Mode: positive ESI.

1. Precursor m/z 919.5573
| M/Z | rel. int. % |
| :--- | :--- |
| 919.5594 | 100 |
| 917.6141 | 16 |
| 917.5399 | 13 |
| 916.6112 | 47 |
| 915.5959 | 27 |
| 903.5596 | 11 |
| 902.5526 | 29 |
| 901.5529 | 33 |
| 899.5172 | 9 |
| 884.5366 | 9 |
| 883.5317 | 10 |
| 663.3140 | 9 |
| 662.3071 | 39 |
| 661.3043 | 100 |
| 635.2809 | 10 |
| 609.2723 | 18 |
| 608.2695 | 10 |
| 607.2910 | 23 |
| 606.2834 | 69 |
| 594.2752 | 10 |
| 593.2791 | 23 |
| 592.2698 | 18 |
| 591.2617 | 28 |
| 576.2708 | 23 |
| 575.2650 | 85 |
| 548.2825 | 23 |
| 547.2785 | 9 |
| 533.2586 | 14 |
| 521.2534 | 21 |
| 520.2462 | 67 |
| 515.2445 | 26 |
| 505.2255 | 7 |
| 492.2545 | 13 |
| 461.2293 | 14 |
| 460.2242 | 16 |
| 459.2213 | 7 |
Best ion formula, uncertain: C55H75N4O8+. (p = 0.61). RT 558 s.
Peak formulas, by exact mass: 459.2213 C23H31N4O6+; 461.2293 C24H33N2O7+; 492.2545 C33H34NO3+; 533.2586 C26H37N4O8+; 548.2825 C27H40N4O8+•; 591.2617 C35H35N4O5+; 592.2698 C37H38NO6+; 593.2791 C37H39NO6+•; 607.2910 C36H39N4O5+; 609.2723 C35H37N4O6+; 661.3043 C39H41N4O6+; 663.3140 C39H43N4O6+; 883.5317 C55H71N4O6+ loss of 2 H2O; 902.5526 C55H74N4O7+•; 919.5594 C55H75N4O8+ precursor

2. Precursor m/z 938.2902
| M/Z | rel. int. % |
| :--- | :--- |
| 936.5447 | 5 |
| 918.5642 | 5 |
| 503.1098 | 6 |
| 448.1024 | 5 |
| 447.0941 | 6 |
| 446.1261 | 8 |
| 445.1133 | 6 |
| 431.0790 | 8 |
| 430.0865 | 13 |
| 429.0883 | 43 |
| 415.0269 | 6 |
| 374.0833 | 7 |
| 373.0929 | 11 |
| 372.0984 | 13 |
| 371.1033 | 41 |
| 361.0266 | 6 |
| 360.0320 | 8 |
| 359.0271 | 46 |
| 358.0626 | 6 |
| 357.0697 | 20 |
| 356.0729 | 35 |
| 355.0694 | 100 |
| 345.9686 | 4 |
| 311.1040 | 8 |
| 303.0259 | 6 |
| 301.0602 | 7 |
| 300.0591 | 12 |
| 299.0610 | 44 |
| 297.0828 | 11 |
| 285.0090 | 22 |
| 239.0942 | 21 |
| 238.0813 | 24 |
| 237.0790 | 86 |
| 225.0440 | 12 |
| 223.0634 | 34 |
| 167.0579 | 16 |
Likely siloxane background ion. (p = 0.95). RT 576 s.

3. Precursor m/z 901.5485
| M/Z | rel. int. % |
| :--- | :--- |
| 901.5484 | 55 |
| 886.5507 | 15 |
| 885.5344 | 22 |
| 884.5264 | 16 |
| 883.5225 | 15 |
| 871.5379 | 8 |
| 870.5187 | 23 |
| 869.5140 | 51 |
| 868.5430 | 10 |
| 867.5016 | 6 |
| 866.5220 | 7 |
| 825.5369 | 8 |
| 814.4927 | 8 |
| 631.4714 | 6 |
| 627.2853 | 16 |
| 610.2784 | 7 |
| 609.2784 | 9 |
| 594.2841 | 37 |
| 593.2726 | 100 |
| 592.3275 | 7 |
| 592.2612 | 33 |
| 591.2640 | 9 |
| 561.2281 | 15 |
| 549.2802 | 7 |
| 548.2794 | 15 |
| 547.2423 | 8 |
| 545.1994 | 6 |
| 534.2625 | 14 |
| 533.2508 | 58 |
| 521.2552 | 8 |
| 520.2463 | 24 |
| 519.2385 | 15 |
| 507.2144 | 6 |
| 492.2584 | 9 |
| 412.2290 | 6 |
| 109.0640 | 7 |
Best ion formula, uncertain: C55H73N4O7+. A better scan would help confirm this. (p = 0.82). RT 584 s.
Peak formulas, by exact mass: 109.0640 C7H9O+; 533.2508 C32H37O7+; 534.2625 C35H36NO4+; 547.2423 C31H35N2O7+; 548.2794 C36H38NO4+; 561.2281 C36H33O6+; 592.3275 C35H46NO7+; 593.2726 C35H37N4O5+; 594.2841 C37H40NO6+; 610.2784 C37H40NO7+; 627.2853 C40H39N2O5+; 867.5016 C54H67N4O6+ loss of CH6O; 871.5379 C54H71N4O6+ loss of CH2O; 901.5484 C55H73N4O7+ precursor

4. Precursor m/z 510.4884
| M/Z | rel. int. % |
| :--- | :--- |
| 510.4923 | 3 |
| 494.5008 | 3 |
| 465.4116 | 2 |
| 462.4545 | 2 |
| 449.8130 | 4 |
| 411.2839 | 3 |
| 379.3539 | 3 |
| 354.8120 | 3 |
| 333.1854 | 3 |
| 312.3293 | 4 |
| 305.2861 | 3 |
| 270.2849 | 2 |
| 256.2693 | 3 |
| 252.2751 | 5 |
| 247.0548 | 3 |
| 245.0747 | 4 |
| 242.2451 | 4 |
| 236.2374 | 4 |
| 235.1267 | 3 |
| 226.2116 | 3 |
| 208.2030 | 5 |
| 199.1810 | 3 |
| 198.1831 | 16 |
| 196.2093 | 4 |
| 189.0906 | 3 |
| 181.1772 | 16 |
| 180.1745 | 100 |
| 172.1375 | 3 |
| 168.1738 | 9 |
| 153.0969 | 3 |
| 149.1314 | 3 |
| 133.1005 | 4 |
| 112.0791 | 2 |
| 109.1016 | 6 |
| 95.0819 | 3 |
Tentative formulas, best first: C32H64NO3+ (44% of fragment height). Top candidate: [M+H]+ of C32H63NO3. Assuming C32H64NO3+: fragments: 180.1745 C12H22N+, 168.1738 C11H22N+, 109.1016 C8H13+. RT 563 s.

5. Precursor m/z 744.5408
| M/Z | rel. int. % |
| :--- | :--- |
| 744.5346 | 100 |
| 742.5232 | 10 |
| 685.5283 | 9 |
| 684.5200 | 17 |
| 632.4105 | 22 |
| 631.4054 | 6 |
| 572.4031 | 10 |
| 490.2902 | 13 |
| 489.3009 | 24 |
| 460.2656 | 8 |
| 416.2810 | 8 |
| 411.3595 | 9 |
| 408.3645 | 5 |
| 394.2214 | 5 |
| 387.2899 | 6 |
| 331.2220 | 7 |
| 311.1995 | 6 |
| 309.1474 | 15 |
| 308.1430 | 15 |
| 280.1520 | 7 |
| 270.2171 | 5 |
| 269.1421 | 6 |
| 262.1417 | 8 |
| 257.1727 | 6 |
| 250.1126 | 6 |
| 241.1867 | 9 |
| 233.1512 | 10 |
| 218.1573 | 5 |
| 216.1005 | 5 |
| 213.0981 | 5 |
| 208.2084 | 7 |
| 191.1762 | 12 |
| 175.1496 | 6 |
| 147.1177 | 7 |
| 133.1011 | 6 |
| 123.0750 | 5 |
Precursor loses C2H4O2 to 684.5200. Low-mass fragments fit 133.1011 C10H13+. RT 567 s.

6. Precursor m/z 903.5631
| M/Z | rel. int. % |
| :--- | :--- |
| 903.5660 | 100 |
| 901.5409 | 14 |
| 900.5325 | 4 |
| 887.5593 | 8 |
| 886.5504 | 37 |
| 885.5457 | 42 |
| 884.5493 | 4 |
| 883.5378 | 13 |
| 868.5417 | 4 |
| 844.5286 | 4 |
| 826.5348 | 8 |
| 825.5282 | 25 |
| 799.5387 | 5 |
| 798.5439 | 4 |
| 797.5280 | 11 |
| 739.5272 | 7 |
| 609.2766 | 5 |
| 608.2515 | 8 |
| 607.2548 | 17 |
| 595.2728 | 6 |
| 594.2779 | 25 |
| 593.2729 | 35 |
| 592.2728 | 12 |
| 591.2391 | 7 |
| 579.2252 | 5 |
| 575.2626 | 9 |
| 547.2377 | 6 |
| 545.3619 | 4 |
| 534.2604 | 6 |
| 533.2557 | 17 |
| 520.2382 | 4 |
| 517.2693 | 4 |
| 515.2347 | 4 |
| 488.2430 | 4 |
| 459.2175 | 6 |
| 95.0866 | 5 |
Best ion formula, uncertain: C55H75N4O7+. A better scan would help confirm this. (p = 0.79). RT 571 s.
Peak formulas, by exact mass: 488.2430 C30H34NO5+; 515.2347 C34H31N2O3+; 517.2693 C31H37N2O5+; 547.2377 C35H33NO5+•; 579.2252 C33H31N4O6+; 591.2391 C37H35O7+; 593.2729 C35H37N4O5+; 607.2548 C35H35N4O6+; 608.2515 C36H36N2O7+•; 797.5280 C53H69N2O4+; 825.5282 C53H69N4O4+ loss of C2H6O3; 826.5348 C50H72N3O7+ loss of C5H3N; 844.5286 C53H70N3O6+ loss of C2H5NO; 903.5660 C55H75N4O7+ precursor

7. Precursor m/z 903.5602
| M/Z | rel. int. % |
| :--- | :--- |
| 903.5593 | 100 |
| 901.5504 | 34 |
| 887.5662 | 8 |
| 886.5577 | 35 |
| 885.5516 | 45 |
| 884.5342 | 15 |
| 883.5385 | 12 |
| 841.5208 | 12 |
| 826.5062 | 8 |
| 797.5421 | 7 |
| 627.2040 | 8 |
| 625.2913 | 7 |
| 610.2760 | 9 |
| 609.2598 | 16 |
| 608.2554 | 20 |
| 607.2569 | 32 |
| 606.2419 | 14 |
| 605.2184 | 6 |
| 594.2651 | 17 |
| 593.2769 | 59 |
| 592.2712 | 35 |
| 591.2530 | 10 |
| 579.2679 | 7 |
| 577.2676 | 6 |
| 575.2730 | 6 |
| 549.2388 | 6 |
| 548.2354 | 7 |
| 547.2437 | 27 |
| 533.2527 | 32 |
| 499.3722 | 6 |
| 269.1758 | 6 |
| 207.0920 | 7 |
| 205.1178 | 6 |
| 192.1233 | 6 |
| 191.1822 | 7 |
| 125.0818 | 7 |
Likely formula C55H74N4O7 ([M+H]+, ion C55H75N4O7+). Likely class: Tetrapyrroles and derivatives. (p = 0.74). RT 572 s.
Peak formulas, by exact mass: 125.0818 C5H9N4+; 192.1233 C8H18NO4+; 205.1178 C8H17N2O4+; 207.0920 C14H11N2+; 499.3722 C27H51N2O6+; 547.2437 C31H35N2O7+; 549.2388 C34H33N2O5+; 575.2730 C33H39N2O7+; 592.2712 C37H38NO6+; 593.2769 C35H37N4O5+; 607.2569 C35H35N4O6+; 609.2598 C36H37N2O7+; 610.2760 C35H38N4O6+•; 625.2913 C37H41N2O7+; 826.5062 C54H68NO6+ loss of CH7N3O; 885.5516 C55H73N4O6+ loss of H2O; 886.5577 C55H74N4O6+•; 903.5593 C55H75N4O7+ precursor

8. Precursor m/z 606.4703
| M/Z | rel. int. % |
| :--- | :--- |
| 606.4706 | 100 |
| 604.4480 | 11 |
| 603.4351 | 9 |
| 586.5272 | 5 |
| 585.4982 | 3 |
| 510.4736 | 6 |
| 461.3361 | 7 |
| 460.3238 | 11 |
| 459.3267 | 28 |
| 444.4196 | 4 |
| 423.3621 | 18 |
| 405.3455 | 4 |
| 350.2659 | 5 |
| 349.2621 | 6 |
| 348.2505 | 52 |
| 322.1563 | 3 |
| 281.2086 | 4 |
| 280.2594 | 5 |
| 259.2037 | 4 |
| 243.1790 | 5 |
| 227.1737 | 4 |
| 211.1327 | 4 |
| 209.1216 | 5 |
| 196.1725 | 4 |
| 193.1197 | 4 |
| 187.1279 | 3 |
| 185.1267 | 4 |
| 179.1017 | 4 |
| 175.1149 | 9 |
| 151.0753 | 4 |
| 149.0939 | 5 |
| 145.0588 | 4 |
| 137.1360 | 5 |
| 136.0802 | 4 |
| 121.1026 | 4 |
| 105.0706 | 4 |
Composition C34H65NNaO6+; not identified further. This ion alone may not settle the call. RT 557 s.

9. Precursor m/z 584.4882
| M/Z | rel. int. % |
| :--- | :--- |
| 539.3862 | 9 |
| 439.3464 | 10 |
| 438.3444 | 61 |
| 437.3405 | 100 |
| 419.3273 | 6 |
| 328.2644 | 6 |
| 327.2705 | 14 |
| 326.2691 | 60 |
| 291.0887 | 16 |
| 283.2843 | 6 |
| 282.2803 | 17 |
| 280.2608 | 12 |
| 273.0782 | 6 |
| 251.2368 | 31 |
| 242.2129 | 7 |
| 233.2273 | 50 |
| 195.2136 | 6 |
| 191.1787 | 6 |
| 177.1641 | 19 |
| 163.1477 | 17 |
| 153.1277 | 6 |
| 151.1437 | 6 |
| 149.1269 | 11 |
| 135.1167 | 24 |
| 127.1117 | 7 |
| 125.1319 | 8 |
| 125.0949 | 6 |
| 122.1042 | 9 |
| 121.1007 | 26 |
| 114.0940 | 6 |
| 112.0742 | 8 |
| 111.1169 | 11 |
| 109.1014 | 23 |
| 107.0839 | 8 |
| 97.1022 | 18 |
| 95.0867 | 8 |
Likely formula C34H65NO6 ([M+H]+, ion C34H66NO6+). (p = 0.93). RT 557 s.
Peak formulas, by exact mass: 109.1014 C8H13+; 111.1169 C8H15+; 121.1007 C9H13+; 125.1319 C9H17+; 127.1117 C8H15O+; 135.1167 C10H15+; 153.1277 C10H17O+; 163.1477 C12H19+; 177.1641 C13H21+; 191.1787 C14H23+; 233.2273 C17H29+; 251.2368 C17H31O+; 282.2803 C18H36NO+; 326.2691 C19H36NO3+
Ranked candidates for C34H65NO6 [M+H]+: 0.16 CC(C)CCCCCCCCCCCC(CC(=O)NCC(=O)O)OC(=O)CC(O)CCCCCCCCCC(C)C (in silico); 0.84 none of these

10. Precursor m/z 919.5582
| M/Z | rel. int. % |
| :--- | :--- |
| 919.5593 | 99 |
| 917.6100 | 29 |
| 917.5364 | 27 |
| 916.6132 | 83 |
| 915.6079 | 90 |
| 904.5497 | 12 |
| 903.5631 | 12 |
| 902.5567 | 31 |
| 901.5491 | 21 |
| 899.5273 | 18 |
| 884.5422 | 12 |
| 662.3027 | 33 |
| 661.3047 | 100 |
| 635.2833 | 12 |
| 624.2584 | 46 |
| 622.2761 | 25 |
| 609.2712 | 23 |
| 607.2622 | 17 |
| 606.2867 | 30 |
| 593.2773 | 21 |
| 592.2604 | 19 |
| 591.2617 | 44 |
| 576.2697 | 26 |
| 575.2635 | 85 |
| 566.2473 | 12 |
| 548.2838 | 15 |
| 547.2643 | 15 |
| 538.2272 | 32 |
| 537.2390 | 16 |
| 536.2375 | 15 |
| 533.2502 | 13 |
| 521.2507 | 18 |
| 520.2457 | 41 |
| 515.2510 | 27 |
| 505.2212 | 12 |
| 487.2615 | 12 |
Likely formula C55H74N4O8 ([M+H]+, ion C55H75N4O8+). A better scan would help confirm this. (p = 0.70). RT 559 s.
Peak formulas, by exact mass: 487.2615 C35H35O2+; 533.2502 C32H37O7+; 536.2375 C29H34N3O7+; 537.2390 C33H33N2O5+; 548.2838 C27H40N4O8+•; 566.2473 C30H36N3O8+; 591.2617 C35H35N4O5+; 593.2773 C35H37N4O5+; 606.2867 C38H40NO6+; 609.2712 C35H37N4O6+; 622.2761 C36H38N4O6+•; 624.2584 C37H38NO8+; 635.2833 C37H39N4O6+; 661.3047 C39H41N4O6+; 884.5422 C55H72N4O6+•; 901.5491 C55H73N4O7+ loss of H2O; 902.5567 C55H74N4O7+•; 919.5593 C55H75N4O8+ precursor

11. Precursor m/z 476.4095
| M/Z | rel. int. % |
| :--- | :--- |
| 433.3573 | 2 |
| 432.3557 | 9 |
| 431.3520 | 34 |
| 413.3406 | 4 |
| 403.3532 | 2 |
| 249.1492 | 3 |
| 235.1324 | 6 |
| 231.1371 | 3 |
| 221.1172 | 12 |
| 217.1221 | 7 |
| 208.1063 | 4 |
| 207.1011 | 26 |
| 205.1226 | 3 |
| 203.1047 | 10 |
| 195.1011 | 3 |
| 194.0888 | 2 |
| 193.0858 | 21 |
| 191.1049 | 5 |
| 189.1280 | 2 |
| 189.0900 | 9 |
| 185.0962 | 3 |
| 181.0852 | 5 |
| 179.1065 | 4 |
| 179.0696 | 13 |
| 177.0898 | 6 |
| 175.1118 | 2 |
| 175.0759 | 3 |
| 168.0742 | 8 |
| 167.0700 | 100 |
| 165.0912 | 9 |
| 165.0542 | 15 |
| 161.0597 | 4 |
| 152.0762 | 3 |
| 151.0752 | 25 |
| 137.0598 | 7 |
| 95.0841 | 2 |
Best ion formula, uncertain: C30H54NO3+. A better scan would help confirm this. (p = 0.81). RT 553 s.
Peak formulas, by exact mass: 137.0598 C8H9O2+; 151.0752 C9H11O2+; 165.0542 C9H9O3+; 165.0912 C10H13O2+; 167.0700 C9H11O3+; 179.0696 C10H11O3+; 181.0852 C10H13O3+; 189.0900 C12H13O2+; 193.0858 C11H13O3+; 207.1011 C12H15O3+; 217.1221 C14H17O2+; 221.1172 C13H17O3+; 235.1324 C14H19O3+; 413.3406 C28H45O2+ loss of C2H9NO; 431.3520 C28H47O3+ loss of C2H7N

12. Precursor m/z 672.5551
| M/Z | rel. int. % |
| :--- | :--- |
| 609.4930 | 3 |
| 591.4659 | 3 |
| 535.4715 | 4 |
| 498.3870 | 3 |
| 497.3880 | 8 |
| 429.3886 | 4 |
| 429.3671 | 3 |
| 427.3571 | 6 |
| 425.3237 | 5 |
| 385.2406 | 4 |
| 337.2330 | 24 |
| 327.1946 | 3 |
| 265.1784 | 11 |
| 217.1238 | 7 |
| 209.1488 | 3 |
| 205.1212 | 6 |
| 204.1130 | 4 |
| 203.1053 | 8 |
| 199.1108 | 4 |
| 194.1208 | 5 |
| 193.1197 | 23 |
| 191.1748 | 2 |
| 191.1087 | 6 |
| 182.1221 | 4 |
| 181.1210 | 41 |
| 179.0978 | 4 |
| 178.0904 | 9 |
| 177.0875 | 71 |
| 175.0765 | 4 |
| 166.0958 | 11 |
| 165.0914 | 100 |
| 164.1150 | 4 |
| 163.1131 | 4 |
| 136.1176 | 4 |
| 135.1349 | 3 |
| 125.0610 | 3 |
Best ion formula, uncertain: C42H74NO5+. A better scan would help confirm this. RT 576 s.

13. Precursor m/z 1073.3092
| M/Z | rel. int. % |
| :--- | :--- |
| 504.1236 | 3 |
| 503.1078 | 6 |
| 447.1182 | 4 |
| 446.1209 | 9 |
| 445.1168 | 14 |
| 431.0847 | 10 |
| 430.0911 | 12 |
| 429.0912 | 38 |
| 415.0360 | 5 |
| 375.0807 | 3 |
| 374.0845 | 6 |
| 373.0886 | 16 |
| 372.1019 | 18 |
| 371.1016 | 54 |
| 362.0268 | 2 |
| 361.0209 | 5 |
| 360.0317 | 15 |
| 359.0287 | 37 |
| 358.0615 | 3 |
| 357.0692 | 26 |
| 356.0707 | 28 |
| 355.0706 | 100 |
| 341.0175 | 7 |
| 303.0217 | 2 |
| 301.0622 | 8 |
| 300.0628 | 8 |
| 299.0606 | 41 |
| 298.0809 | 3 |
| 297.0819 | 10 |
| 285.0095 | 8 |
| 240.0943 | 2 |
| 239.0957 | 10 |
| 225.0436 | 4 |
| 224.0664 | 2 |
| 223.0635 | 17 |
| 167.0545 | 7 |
Likely siloxane background ion. (p = 0.95). RT 585 s.

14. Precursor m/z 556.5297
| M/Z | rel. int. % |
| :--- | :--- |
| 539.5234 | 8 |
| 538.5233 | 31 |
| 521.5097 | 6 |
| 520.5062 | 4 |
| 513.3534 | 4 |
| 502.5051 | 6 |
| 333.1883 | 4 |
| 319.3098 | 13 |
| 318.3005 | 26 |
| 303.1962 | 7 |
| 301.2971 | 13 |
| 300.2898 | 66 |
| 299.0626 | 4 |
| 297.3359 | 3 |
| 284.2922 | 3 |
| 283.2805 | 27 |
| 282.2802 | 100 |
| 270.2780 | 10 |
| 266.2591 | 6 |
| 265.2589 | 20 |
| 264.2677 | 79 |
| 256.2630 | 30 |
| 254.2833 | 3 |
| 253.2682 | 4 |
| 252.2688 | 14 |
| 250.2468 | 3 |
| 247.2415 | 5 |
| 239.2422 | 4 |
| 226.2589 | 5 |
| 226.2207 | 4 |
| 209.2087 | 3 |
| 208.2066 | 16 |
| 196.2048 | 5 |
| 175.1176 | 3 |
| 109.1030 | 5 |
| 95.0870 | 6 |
Probably Cer 34:0;O3, C34H69NO4, as [M+H]+. (p = 0.78). RT 572 s.
Peak formulas, by exact mass: 196.2048 C13H26N+; 208.2066 C14H26N+; 247.2415 C18H31+; 252.2688 C17H34N+; 256.2630 C16H34NO+; 264.2677 C18H34N+; 270.2780 C17H36NO+; 282.2802 C18H36NO+; 300.2898 C18H38NO2+; 318.3005 C18H40NO3+

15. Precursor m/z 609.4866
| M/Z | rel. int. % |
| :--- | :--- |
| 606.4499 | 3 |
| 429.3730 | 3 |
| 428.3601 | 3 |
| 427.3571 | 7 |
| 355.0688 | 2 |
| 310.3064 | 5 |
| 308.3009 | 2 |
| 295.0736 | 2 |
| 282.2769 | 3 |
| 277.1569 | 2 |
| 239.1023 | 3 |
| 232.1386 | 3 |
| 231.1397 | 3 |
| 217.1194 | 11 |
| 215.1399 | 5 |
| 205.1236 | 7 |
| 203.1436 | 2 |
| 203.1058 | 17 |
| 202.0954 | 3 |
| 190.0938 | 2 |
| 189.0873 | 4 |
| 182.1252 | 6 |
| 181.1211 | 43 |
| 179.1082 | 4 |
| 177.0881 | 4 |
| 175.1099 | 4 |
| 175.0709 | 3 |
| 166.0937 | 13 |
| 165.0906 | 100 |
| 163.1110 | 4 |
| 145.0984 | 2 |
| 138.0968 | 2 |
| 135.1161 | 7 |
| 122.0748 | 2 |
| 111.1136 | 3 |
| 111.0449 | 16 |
Best ion formula, uncertain: C40H65O4+. A better scan would help confirm this. (p = 0.81). RT 574 s.
Peak formulas, by exact mass: 111.0449 C6H7O2+; 135.1161 C10H15+; 163.1110 C11H15O+; 165.0906 C10H13O2+; 203.1058 C13H15O2+; 427.3571 C29H47O2+

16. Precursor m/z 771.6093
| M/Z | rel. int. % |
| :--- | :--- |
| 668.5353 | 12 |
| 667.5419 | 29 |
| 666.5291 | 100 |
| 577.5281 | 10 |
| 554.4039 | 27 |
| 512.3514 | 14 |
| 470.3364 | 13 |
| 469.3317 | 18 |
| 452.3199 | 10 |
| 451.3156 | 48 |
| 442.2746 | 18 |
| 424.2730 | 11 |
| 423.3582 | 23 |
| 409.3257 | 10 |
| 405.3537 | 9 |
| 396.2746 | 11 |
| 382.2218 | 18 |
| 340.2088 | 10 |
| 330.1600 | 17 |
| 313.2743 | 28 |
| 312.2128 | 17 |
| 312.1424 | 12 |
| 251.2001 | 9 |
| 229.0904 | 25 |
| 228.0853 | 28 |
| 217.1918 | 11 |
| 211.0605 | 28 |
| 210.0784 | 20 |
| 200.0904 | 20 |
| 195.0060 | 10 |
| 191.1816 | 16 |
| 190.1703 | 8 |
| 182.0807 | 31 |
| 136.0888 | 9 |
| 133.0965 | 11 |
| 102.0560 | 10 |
Low-mass fragments fit 133.0965 C5H13N2O2+. RT 571 s.

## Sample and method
Source: Atta texana
Instrument: maXis
Study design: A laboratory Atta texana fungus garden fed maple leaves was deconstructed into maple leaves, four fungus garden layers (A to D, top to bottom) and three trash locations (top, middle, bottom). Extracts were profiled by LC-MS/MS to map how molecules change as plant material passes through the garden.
This injection: setting: trash location TT; material: ant trash material; method: C18 reversed phase LC, maXis Q-TOF, ESI positive; extract: dichloromethane-methanol (2:1)
Title: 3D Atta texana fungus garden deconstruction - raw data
